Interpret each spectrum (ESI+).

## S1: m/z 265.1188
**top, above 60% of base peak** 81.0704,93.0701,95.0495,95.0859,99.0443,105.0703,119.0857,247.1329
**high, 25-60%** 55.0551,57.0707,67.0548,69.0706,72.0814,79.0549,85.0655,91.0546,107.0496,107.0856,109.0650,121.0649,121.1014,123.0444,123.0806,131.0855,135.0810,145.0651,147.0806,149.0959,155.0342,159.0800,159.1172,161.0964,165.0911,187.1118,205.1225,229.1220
Composition C13H17N2O4+; not identified further. Class: Carboxylic acids and derivatives. A better scan would help confirm this. Estimated probability 0.98. Retention time: 1.6 min.
Fragment ions: 55.0551 = C4H7+; 57.0707 = C4H9+; 67.0548 = C5H7+; 69.0706 = C5H9+; 72.0814 = C4H10N+; 79.0549 = C6H7+; 81.0704 = C6H9+; 85.0655 = C5H9O+; 91.0546 = C7H7+; 93.0701 = C7H9+; 95.0495 = C6H7O+; 95.0859 = C7H11+; 99.0443 = C5H7O2+; 105.0703 = C8H9+; 107.0496 = C7H7O+; 107.0856 = C8H11+; 109.0650 = C7H9O+; 119.0857 = C9H11+; 121.0649 = C8H9O+; 123.0444 = C7H7O2+; 123.0806 = C8H11O+; 131.0855 = C10H11+; 135.0810 = C9H11O+; 145.0651 = C10H9O+; 147.0806 = C10H11O+; 149.0959 = C10H13O+; 155.0342 = C7H7O4+; 159.0800 = C11H11O+; 159.1172 = C12H15+; 161.0964 = C11H13O+; 165.0911 = C10H13O2+

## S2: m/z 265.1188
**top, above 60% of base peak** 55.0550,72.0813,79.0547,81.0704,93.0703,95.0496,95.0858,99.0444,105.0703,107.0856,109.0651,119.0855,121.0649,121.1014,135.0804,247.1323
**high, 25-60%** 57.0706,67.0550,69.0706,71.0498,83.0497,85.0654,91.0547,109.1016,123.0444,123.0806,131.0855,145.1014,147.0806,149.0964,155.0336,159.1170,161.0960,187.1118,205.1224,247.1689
Composition C13H17N2O4+; not identified further. A better scan would help confirm this. Estimated probability 0.98. Retention time: 1.6 min.
Fragment ions: 55.0550 = C4H7+; 57.0706 = C4H9+; 67.0550 = C5H7+; 69.0706 = C5H9+; 71.0498 = C4H7O+; 72.0813 = C4H10N+; 79.0547 = C6H7+; 81.0704 = C6H9+; 83.0497 = C5H7O+; 85.0654 = C5H9O+; 91.0547 = C7H7+; 93.0703 = C7H9+; 95.0496 = C6H7O+; 95.0858 = C7H11+; 99.0444 = C5H7O2+; 105.0703 = C8H9+; 107.0856 = C8H11+; 109.0651 = C7H9O+; 109.1016 = C8H13+; 119.0855 = C9H11+; 121.0649 = C8H9O+; 123.0444 = C7H7O2+; 123.0806 = C8H11O+; 131.0855 = C10H11+; 135.0804 = C9H11O+; 145.1014 = C11H13+; 147.0806 = C10H11O+; 149.0964 = C10H13O+; 155.0336 = C7H7O4+; 159.1170 = C12H15+; 161.0960 = C11H13O+

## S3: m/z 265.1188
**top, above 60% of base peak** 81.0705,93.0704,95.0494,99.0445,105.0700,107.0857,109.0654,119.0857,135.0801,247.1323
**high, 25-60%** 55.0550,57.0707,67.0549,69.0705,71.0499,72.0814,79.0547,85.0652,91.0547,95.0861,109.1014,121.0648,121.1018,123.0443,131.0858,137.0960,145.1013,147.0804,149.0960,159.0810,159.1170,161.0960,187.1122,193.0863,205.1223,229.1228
[M+H]+ of C13H16N2O4, probably Phenylacetylglutamine, NC(=O)CCC(NC(=O)Cc1ccccc1)C(=O)O. Class: Carboxylic acids and derivatives. A better scan would help confirm this. Estimated probability 0.74. Retention time: 1.7 min.
Fragment ions: 55.0550 = C4H7+; 57.0707 = C4H9+; 67.0549 = C5H7+; 69.0705 = C5H9+; 71.0499 = C4H7O+; 72.0814 = C4H10N+; 79.0547 = C6H7+ (*c1ccccc1); 81.0705 = C6H9+; 85.0652 = C5H9O+; 91.0547 = C7H7+ benzyl/tropylium; 93.0704 = C7H9+ (*Cc1ccccc1); 95.0494 = C6H7O+; 95.0861 = C7H11+; 99.0445 = C5H7O2+; 105.0700 = C8H9+; 107.0857 = C8H11+; 109.0654 = C7H9O+; 109.1014 = C8H13+; 119.0857 = C9H11+; 121.0648 = C8H9O+ (*C(=O)Cc1ccccc1); 123.0443 = C7H7O2+; 131.0858 = C10H11+; 135.0801 = C9H11O+; 137.0960 = C9H13O+; 145.1013 = C11H13+; 147.0804 = C10H11O+; 149.0960 = C10H13O+; 159.0810 = C11H11O+; 159.1170 = C12H15+; 161.0960 = C11H13O+; 193.0863 = C11H13O3+ loss of C2H4N2O
Chance of each structure for C13H16N2O4 [M+H]+: Phenylacetylglutamine, NC(=O)CCC(NC(=O)Cc1ccccc1)C(=O)O: 0.74; none of these: 0.26

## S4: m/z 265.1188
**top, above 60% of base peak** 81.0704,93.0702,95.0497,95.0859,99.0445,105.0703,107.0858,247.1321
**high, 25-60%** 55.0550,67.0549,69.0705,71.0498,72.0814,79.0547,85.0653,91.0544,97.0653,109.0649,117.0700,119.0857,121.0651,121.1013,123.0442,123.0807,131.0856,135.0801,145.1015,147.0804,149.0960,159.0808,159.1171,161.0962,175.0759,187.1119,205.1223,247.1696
[M+H]+ of C13H16N2O4, probably Phenylacetylglutamine, NC(=O)CCC(NC(=O)Cc1ccccc1)C(=O)O. Class: Carboxylic acids and derivatives. A better scan would help confirm this. Estimated probability 0.73. Retention time: 1.6 min.
Fragment ions: 55.0550 = C4H7+; 67.0549 = C5H7+; 69.0705 = C5H9+; 71.0498 = C4H7O+; 72.0814 = C4H10N+; 79.0547 = C6H7+ (*c1ccccc1); 81.0704 = C6H9+; 85.0653 = C5H9O+; 91.0544 = C7H7+ benzyl/tropylium; 93.0702 = C7H9+ (*Cc1ccccc1); 95.0497 = C6H7O+; 95.0859 = C7H11+; 97.0653 = C6H9O+; 99.0445 = C5H7O2+; 105.0703 = C8H9+; 107.0858 = C8H11+; 109.0649 = C7H9O+; 117.0700 = C9H9+; 119.0857 = C9H11+; 121.0651 = C8H9O+ (*C(=O)Cc1ccccc1); 123.0442 = C7H7O2+; 123.0807 = C8H11O+; 131.0856 = C10H11+; 135.0801 = C9H11O+; 145.1015 = C11H13+; 147.0804 = C10H11O+; 149.0960 = C10H13O+; 159.0808 = C11H11O+; 159.1171 = C12H15+; 161.0962 = C11H13O+; 175.0759 = C11H11O2+ loss of C2H6N2O2
Chance of each structure for C13H16N2O4 [M+H]+: Phenylacetylglutamine, NC(=O)CCC(NC(=O)Cc1ccccc1)C(=O)O: 0.73; none of these: 0.27

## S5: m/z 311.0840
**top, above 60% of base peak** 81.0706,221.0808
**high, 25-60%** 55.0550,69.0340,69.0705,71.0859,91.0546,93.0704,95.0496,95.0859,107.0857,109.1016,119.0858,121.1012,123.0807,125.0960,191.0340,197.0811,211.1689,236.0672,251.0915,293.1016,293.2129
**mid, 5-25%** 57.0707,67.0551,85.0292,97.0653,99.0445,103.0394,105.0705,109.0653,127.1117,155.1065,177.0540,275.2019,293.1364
Likely calcium adduct ion: CaC16H17NO3+. A better scan would help confirm this. Estimated probability 0.72. Retention time: 1.6 min.

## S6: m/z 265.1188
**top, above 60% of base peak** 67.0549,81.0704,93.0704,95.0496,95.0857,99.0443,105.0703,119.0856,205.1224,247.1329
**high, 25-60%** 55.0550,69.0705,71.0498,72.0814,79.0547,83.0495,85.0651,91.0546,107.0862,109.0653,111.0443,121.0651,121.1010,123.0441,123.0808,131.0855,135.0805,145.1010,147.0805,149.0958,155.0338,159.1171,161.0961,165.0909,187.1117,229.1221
Composition C13H17N2O4+; not identified further. Class: Carboxylic acids and derivatives. A better scan would help confirm this. Estimated probability 0.98. Retention time: 1.6 min.
Fragment ions: 55.0550 = C4H7+; 67.0549 = C5H7+; 69.0705 = C5H9+; 71.0498 = C4H7O+; 72.0814 = C4H10N+; 79.0547 = C6H7+; 81.0704 = C6H9+; 83.0495 = C5H7O+; 85.0651 = C5H9O+; 91.0546 = C7H7+; 93.0704 = C7H9+; 95.0496 = C6H7O+; 95.0857 = C7H11+; 99.0443 = C5H7O2+; 105.0703 = C8H9+; 107.0862 = C8H11+; 109.0653 = C7H9O+; 111.0443 = C6H7O2+; 119.0856 = C9H11+; 121.0651 = C8H9O+; 123.0441 = C7H7O2+; 123.0808 = C8H11O+; 131.0855 = C10H11+; 135.0805 = C9H11O+; 145.1010 = C11H13+; 147.0805 = C10H11O+; 149.0958 = C10H13O+; 155.0338 = C7H7O4+; 159.1171 = C12H15+; 161.0961 = C11H13O+; 165.0909 = C10H13O2+

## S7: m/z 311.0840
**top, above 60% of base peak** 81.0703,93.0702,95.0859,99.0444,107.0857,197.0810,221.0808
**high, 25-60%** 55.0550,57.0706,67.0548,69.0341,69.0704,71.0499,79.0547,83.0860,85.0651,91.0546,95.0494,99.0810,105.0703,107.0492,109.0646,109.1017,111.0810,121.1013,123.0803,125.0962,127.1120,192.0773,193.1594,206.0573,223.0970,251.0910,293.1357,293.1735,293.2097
Likely calcium adduct ion: CaC16H17NO3+. A better scan would help confirm this. Estimated probability 0.72. Retention time: 1.6 min.

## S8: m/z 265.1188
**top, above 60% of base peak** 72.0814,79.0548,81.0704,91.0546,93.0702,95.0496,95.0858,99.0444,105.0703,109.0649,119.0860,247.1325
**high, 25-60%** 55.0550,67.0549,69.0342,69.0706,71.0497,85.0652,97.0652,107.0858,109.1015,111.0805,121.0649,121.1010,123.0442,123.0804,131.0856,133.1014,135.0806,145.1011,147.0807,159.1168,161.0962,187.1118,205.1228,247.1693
[M+H]+ of C13H16N2O4, probably Phenylacetylglutamine, NC(=O)CCC(NC(=O)Cc1ccccc1)C(=O)O. Class: Carboxylic acids and derivatives. A better scan would help confirm this. Estimated probability 0.75. Retention time: 1.7 min.
Fragment ions: 55.0550 = C4H7+; 67.0549 = C5H7+; 69.0342 = C4H5O+; 69.0706 = C5H9+; 71.0497 = C4H7O+; 72.0814 = C4H10N+; 79.0548 = C6H7+ (*c1ccccc1); 81.0704 = C6H9+; 85.0652 = C5H9O+; 91.0546 = C7H7+ benzyl/tropylium; 93.0702 = C7H9+ (*Cc1ccccc1); 95.0496 = C6H7O+; 95.0858 = C7H11+; 97.0652 = C6H9O+; 99.0444 = C5H7O2+; 105.0703 = C8H9+; 107.0858 = C8H11+; 109.0649 = C7H9O+; 109.1015 = C8H13+; 111.0805 = C7H11O+; 119.0860 = C9H11+; 121.0649 = C8H9O+ (*C(=O)Cc1ccccc1); 123.0442 = C7H7O2+; 123.0804 = C8H11O+; 131.0856 = C10H11+; 133.1014 = C10H13+; 135.0806 = C9H11O+; 145.1011 = C11H13+; 147.0807 = C10H11O+; 159.1168 = C12H15+; 161.0962 = C11H13O+
Chance of each structure for C13H16N2O4 [M+H]+: Phenylacetylglutamine, NC(=O)CCC(NC(=O)Cc1ccccc1)C(=O)O: 0.75; none of these: 0.25

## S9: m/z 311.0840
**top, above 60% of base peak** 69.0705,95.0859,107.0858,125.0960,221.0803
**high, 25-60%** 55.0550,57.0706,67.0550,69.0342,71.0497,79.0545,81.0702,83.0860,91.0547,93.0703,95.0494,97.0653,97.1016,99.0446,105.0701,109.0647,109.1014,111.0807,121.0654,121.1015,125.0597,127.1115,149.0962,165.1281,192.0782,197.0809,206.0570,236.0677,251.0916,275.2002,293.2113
Likely calcium adduct ion: CaC16H17NO3+. A better scan would help confirm this. Estimated probability 0.72. Retention time: 1.6 min.

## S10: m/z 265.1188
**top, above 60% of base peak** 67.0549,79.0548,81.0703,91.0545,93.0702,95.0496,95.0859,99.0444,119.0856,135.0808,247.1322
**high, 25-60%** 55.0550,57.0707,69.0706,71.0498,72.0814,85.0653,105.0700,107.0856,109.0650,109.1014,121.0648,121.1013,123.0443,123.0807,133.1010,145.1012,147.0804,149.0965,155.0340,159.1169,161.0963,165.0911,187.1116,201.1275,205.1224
[M+H]+ of C13H16N2O4, probably Phenylacetylglutamine, NC(=O)CCC(NC(=O)Cc1ccccc1)C(=O)O. Class: Carboxylic acids and derivatives. A better scan would help confirm this. Estimated probability 0.74. Retention time: 1.6 min.
Fragment ions: 55.0550 = C4H7+; 57.0707 = C4H9+; 67.0549 = C5H7+; 69.0706 = C5H9+; 71.0498 = C4H7O+; 72.0814 = C4H10N+; 79.0548 = C6H7+ (*c1ccccc1); 81.0703 = C6H9+; 85.0653 = C5H9O+; 91.0545 = C7H7+ benzyl/tropylium; 93.0702 = C7H9+ (*Cc1ccccc1); 95.0496 = C6H7O+; 95.0859 = C7H11+; 99.0444 = C5H7O2+; 105.0700 = C8H9+; 107.0856 = C8H11+; 109.0650 = C7H9O+; 109.1014 = C8H13+; 119.0856 = C9H11+; 121.0648 = C8H9O+ (*C(=O)Cc1ccccc1); 123.0443 = C7H7O2+; 123.0807 = C8H11O+; 133.1010 = C10H13+; 135.0808 = C9H11O+; 145.1012 = C11H13+; 147.0804 = C10H11O+; 149.0965 = C10H13O+; 155.0340 = C7H7O4+; 159.1169 = C12H15+; 161.0963 = C11H13O+; 165.0911 = C10H13O2+
Chance of each structure for C13H16N2O4 [M+H]+: Phenylacetylglutamine, NC(=O)CCC(NC(=O)Cc1ccccc1)C(=O)O: 0.74; none of these: 0.26

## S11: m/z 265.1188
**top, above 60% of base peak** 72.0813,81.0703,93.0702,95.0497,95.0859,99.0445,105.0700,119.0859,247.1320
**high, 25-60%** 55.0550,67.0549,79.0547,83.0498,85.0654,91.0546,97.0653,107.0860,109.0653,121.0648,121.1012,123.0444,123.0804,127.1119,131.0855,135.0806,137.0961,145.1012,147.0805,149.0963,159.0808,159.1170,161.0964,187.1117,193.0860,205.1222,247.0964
[M+H]+ of C13H16N2O4, probably Phenylacetylglutamine, NC(=O)CCC(NC(=O)Cc1ccccc1)C(=O)O. Class: Carboxylic acids and derivatives. A better scan would help confirm this. Estimated probability 0.74. Retention time: 1.7 min.
Fragment ions: 55.0550 = C4H7+; 67.0549 = C5H7+; 72.0813 = C4H10N+; 79.0547 = C6H7+ (*c1ccccc1); 81.0703 = C6H9+; 83.0498 = C5H7O+; 85.0654 = C5H9O+; 91.0546 = C7H7+ benzyl/tropylium; 93.0702 = C7H9+ (*Cc1ccccc1); 95.0497 = C6H7O+; 95.0859 = C7H11+; 97.0653 = C6H9O+; 99.0445 = C5H7O2+; 105.0700 = C8H9+; 107.0860 = C8H11+; 109.0653 = C7H9O+; 119.0859 = C9H11+; 121.0648 = C8H9O+ (*C(=O)Cc1ccccc1); 123.0444 = C7H7O2+; 123.0804 = C8H11O+; 131.0855 = C10H11+; 135.0806 = C9H11O+; 137.0961 = C9H13O+; 145.1012 = C11H13+; 147.0805 = C10H11O+; 149.0963 = C10H13O+; 159.0808 = C11H11O+; 159.1170 = C12H15+; 161.0964 = C11H13O+; 193.0860 = C11H13O3+ loss of C2H4N2O
Chance of each structure for C13H16N2O4 [M+H]+: Phenylacetylglutamine, NC(=O)CCC(NC(=O)Cc1ccccc1)C(=O)O: 0.74; none of these: 0.26

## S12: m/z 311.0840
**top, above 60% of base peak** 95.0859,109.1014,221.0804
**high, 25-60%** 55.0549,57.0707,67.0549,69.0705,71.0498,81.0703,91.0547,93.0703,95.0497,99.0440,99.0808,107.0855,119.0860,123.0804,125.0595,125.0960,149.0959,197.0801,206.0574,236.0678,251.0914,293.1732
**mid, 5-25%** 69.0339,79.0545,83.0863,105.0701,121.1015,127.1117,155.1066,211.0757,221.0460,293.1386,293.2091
Likely calcium adduct ion: CaC16H17NO3+. A better scan would help confirm this. Estimated probability 0.72. Retention time: 1.7 min.

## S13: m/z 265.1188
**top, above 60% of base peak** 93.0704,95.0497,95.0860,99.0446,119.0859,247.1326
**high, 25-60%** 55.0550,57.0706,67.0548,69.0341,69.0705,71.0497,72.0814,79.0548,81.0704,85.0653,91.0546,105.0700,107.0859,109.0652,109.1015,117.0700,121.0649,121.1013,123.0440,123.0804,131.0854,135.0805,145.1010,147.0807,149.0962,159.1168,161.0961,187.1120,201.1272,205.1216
Composition C13H17N2O4+; not identified further. Class: Carboxylic acids and derivatives. A better scan would help confirm this. Estimated probability 0.98. Retention time: 1.7 min.
Fragment ions: 55.0550 = C4H7+; 57.0706 = C4H9+; 67.0548 = C5H7+; 69.0341 = C4H5O+; 69.0705 = C5H9+; 71.0497 = C4H7O+; 72.0814 = C4H10N+; 79.0548 = C6H7+; 81.0704 = C6H9+; 85.0653 = C5H9O+; 91.0546 = C7H7+; 93.0704 = C7H9+; 95.0497 = C6H7O+; 95.0860 = C7H11+; 99.0446 = C5H7O2+; 105.0700 = C8H9+; 107.0859 = C8H11+; 109.0652 = C7H9O+; 109.1015 = C8H13+; 117.0700 = C9H9+; 119.0859 = C9H11+; 121.0649 = C8H9O+; 123.0440 = C7H7O2+; 123.0804 = C8H11O+; 131.0854 = C10H11+; 135.0805 = C9H11O+; 145.1010 = C11H13+; 147.0807 = C10H11O+; 149.0962 = C10H13O+; 159.1168 = C12H15+; 161.0961 = C11H13O+

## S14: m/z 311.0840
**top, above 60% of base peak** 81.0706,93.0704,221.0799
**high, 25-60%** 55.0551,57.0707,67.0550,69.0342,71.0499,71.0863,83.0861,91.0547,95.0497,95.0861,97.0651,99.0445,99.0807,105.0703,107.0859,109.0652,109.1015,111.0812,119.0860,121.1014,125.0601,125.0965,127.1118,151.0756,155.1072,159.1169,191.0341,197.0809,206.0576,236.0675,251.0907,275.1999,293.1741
Likely calcium adduct ion: CaC16H17NO3+. A better scan would help confirm this. Estimated probability 0.72. Retention time: 1.7 min.

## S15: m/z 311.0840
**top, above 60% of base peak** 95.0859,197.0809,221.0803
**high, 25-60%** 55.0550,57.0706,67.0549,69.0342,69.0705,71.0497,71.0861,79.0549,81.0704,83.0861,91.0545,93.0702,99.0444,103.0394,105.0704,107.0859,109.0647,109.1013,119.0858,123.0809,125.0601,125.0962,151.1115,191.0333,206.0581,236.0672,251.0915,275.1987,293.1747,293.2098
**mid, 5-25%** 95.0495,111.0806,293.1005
Likely calcium adduct ion: CaC16H17NO3+. A better scan would help confirm this. Estimated probability 0.72. Retention time: 1.6 min.

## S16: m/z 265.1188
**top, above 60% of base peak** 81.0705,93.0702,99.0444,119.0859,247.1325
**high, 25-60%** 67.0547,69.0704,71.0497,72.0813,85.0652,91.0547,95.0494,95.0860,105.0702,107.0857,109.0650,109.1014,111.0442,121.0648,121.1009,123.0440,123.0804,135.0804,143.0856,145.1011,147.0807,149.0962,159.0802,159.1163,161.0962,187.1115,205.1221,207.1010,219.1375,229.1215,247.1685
[M+H]+ of C13H16N2O4, probably Phenylacetylglutamine, NC(=O)CCC(NC(=O)Cc1ccccc1)C(=O)O. A better scan would help confirm this. Estimated probability 0.73. Retention time: 1.6 min.
Fragment ions: 67.0547 = C5H7+; 69.0704 = C5H9+; 71.0497 = C4H7O+; 72.0813 = C4H10N+; 81.0705 = C6H9+; 85.0652 = C5H9O+; 91.0547 = C7H7+ benzyl/tropylium; 93.0702 = C7H9+ (*Cc1ccccc1); 95.0494 = C6H7O+; 95.0860 = C7H11+; 99.0444 = C5H7O2+; 105.0702 = C8H9+; 107.0857 = C8H11+; 109.0650 = C7H9O+; 109.1014 = C8H13+; 111.0442 = C6H7O2+; 119.0859 = C9H11+; 121.0648 = C8H9O+ (*C(=O)Cc1ccccc1); 123.0440 = C7H7O2+; 123.0804 = C8H11O+; 135.0804 = C9H11O+; 143.0856 = C11H11+; 145.1011 = C11H13+; 147.0807 = C10H11O+; 149.0962 = C10H13O+; 159.0802 = C11H11O+; 159.1163 = C12H15+; 161.0962 = C11H13O+; 207.1010 = C12H15O3+ loss of CH2N2O
Chance of each structure for C13H16N2O4 [M+H]+: Phenylacetylglutamine, NC(=O)CCC(NC(=O)Cc1ccccc1)C(=O)O: 0.73; none of these: 0.27

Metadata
Source given for the study: chemicals
Acquired on: Q Exactive Plus
Material: carnitine
Setting: Metal surface
Dose: 100 uM
Time: 45 min
Title: Swabbing Project Massive Documents data
Accession: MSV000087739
